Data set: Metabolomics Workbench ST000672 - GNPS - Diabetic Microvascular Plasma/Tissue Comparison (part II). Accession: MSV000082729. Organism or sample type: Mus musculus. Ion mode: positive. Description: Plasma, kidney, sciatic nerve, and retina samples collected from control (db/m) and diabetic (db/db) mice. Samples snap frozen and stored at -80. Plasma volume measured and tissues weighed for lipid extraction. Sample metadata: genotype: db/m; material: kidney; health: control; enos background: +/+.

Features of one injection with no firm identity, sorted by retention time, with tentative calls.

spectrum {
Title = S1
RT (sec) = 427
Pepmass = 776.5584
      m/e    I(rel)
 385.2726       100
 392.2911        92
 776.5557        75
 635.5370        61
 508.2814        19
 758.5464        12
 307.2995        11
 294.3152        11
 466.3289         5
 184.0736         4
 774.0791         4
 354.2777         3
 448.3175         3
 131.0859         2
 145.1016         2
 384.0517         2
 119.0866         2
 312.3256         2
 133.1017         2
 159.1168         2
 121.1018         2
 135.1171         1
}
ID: Fragments: 758.5464 C45H77NO6P+, 508.2814 C27H43NO6P+, 466.3289 C23H49NO6P+, 392.2911 C20H43NO4P+, 307.2995 C21H39O+, 294.3152 C20H40N+. Tentatively the lipid PE O-40:7 (C45H78NO7P, [M+H]+). Estimated probability 0.51.

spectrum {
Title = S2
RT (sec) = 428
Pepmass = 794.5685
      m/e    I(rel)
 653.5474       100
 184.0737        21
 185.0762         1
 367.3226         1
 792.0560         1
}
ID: Ion formula probably C45H81NO8P+.

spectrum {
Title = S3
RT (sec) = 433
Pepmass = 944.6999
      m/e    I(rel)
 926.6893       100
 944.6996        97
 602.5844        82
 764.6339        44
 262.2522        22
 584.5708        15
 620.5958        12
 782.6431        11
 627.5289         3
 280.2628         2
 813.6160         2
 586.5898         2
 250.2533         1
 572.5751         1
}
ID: Mass differences fit H2O to 926.6893, C12H20O10 to 620.5958. Fragment formulas: 926.6893 C52H96NO12+, 620.5958 C40H78NO3+, 602.5844 C40H76NO2+, 262.2522 C18H32N+. Tentatively the lipid Hex2Cer 40:2;O2 (C52H97NO13, [M+H]+). Estimated probability 0.61.

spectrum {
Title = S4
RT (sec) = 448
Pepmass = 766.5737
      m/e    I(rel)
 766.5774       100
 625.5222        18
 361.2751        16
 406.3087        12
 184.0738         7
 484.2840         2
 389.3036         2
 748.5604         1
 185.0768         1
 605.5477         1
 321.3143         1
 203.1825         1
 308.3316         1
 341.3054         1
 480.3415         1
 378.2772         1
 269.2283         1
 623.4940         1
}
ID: Peaks explained: 625.5222 C41H69O4+, 361.2751 C23H37O3+. Ion formula probably C44H81NO7P+. Class: Glycerophospholipids. Estimated probability 0.85.

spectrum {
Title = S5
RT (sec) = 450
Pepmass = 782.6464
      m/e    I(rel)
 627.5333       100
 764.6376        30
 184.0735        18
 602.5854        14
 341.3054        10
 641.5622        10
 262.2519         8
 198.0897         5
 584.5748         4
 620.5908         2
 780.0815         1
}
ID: Mass differences fit H2O to 764.6376, C6H12O6 to 602.5854. The ion is C46H88NO8+.

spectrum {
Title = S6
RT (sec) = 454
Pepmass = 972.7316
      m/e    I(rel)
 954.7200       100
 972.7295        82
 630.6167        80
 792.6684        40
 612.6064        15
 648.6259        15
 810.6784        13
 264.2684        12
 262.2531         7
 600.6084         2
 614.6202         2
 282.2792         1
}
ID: Mass differences fit C6H12O6 to 792.6684, C12H20O10 to 648.6259. Assigned ions: 954.7200 C54H100NO12+, 630.6167 C42H80NO2+, 612.6064 C42H78NO+. Tentatively the lipid Hex2Cer 42:2;O2 (C54H101NO13, [M+H]+). Estimated probability 0.57.

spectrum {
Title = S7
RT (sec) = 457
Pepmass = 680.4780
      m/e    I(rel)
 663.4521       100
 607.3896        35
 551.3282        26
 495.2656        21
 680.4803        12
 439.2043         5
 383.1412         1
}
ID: Mass differences fit NH3 to 663.4521. Fragment formulas: 663.4521 C42H64O4P+, 607.3896 C38H56O4P+, 551.3282 C34H48O4P+, 495.2656 C30H40O4P+, 439.2043 C26H32O4P+. Likely Tris(2,4-di-tert-butylphenyl)phosphate, CC(C)(C)c1ccc(OP(=O)(Oc2ccc(C(C)(C)C)cc2C(C)(C)C)Oc2ccc(C(C)(C)C)cc2C(C)(C)C)c(C(C)(C)C)c1 or a close isomer (C42H63O4P, [M+NH4]+). Class: Organic phosphoric acids and derivatives. Estimated probability 0.78.
Candidates for C42H63O4P [M+NH4]+, with the chance of each: 0.37 Tris(2,4-di-tert-butylphenyl)phosphate, CC(C)(C)c1ccc(OP(=O)(Oc2ccc(C(C)(C)C)cc2C(C)(C)C)Oc2ccc(C(C)(C)C)cc2C(C)(C)C)c(C(C)(C)C)c1 | 0.04 tris(3,5-ditert-butylphenyl) phosphate, CC(C)(C)c1cc(OP(=O)(Oc2cc(C(C)(C)C)cc(C(C)(C)C)c2)Oc2cc(C(C)(C)C)cc(C(C)(C)C)c2)cc(C(C)(C)C)c1 | 0.59 something else

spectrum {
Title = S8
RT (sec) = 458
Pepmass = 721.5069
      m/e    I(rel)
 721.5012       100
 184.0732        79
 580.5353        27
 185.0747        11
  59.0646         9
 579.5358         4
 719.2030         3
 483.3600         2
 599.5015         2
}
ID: Ion formula probably C44H70N2O4P+. Another ion of the same compound would help confirm this. Estimated probability 0.83.
